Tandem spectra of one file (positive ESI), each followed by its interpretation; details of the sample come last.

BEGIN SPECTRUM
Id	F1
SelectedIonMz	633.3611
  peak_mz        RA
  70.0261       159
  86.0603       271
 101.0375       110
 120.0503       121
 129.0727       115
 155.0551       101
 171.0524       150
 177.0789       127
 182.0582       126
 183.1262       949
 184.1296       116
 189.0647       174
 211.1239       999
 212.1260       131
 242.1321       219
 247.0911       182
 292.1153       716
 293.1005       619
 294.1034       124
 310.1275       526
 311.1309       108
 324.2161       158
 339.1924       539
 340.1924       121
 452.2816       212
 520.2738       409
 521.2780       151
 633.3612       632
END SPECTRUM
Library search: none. No confident formula. By mass alone: 86.0603 C4H8NO+. Observed at 2.9 min.

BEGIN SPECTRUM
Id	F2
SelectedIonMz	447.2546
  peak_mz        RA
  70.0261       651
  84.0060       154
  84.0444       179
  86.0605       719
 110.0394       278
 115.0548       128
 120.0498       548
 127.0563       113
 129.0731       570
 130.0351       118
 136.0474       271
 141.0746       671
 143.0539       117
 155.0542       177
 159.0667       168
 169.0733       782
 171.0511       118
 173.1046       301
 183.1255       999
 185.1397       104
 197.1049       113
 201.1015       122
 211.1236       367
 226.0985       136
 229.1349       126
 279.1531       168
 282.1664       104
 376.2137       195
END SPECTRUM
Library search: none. No confident formula. By mass alone: 159.0667 C8H7N4+, 86.0605 C4H8NO+, 84.0444 C4H6NO+. Possible markers: 84.0444 (glutamate or glutamine fragment). Observed at 3.1 min.

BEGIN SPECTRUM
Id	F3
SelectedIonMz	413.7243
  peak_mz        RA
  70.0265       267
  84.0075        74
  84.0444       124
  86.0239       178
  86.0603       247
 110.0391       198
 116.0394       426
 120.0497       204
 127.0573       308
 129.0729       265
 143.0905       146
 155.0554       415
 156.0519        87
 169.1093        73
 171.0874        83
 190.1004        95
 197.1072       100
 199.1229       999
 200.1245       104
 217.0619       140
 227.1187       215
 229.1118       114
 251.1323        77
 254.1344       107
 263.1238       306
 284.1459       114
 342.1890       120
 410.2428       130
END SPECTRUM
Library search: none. No confident formula. By mass alone: 171.0874 C6H11N4O2+, 86.0603 C4H8NO+, 86.0239 C3H4NO2+, 84.0444 C4H6NO+, 84.0075 C3H2NO2+. Observed at 2.9 min.

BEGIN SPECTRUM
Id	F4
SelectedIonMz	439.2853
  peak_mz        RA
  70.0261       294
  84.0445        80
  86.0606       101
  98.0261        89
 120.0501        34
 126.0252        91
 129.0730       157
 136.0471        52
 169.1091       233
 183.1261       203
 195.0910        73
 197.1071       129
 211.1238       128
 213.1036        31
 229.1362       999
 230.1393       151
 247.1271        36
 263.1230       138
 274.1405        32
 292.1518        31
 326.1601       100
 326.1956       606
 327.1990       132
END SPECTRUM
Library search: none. No confident formula. By mass alone: 86.0606 C4H8NO+, 84.0445 C4H6NO+. Observed at 2.9 min.

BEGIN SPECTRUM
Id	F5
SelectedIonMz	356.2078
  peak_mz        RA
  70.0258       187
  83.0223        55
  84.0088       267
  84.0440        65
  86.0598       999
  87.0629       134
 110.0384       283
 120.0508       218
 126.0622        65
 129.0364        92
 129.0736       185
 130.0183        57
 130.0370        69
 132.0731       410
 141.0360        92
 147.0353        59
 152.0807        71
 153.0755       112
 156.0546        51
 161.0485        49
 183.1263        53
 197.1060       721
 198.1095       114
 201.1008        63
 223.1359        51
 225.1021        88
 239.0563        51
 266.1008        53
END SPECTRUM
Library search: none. No confident formula. By mass alone: 86.0598 C4H8NO+, 84.0440 C4H6NO+. Observed at 3.1 min.

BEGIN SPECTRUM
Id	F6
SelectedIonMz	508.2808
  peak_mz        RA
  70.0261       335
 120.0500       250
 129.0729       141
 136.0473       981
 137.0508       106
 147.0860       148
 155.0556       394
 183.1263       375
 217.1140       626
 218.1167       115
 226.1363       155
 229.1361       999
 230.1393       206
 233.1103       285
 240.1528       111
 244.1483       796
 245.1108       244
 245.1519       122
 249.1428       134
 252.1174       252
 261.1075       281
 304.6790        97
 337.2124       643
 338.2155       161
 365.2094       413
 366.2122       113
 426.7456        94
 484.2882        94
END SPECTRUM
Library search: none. No confident formula. Observed at 3.0 min.

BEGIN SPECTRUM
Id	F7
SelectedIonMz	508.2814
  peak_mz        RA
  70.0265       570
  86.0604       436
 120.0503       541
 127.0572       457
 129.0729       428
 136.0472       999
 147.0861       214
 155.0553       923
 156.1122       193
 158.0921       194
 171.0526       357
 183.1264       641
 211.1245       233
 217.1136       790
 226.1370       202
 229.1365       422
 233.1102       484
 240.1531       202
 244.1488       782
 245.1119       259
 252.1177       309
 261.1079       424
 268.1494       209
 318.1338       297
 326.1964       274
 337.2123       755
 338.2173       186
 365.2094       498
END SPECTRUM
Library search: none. No confident formula. By mass alone: 158.0921 C6H12N3O2+, 86.0604 C4H8NO+. Observed at 3.1 min.

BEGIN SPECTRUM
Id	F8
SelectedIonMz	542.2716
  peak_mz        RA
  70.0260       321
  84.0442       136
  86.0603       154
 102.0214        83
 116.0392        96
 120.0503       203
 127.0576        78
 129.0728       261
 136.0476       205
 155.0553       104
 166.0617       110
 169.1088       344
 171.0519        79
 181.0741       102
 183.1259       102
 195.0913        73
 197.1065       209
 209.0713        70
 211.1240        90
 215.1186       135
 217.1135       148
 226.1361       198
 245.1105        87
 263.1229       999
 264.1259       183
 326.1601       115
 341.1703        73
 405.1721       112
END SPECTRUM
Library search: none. No confident formula. By mass alone: 169.1088 C7H13N4O+, 86.0603 C4H8NO+, 84.0442 C4H6NO+. Observed at 3.1 min.

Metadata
Species: Bacillus sp.
Acquired on: impact HD
Study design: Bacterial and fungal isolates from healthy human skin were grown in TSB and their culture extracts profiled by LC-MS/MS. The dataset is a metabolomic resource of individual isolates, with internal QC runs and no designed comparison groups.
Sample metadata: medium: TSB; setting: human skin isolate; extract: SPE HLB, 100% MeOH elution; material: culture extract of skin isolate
Data set: Human Skin Microbiome Isolates
